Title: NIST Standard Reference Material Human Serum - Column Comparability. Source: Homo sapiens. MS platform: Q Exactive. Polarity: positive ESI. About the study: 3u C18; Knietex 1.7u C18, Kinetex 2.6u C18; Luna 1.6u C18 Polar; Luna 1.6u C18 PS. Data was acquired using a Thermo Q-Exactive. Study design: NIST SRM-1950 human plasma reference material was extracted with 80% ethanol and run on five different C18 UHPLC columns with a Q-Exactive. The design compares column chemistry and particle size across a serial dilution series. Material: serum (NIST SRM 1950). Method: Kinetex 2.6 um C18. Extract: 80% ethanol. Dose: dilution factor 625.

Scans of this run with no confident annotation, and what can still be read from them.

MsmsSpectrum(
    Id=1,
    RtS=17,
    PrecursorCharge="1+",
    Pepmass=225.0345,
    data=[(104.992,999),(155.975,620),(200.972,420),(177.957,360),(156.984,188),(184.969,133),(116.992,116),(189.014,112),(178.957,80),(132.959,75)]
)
Likely inorganic or metal-containing ion.

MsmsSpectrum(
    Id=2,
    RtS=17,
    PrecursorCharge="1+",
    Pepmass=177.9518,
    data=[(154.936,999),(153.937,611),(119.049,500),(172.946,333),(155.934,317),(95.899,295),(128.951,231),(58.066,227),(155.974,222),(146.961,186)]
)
Likely inorganic or metal-containing ion.

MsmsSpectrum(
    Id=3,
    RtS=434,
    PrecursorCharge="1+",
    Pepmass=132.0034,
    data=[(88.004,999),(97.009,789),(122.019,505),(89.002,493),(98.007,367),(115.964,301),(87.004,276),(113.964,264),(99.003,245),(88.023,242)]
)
Formula: undetermined. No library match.
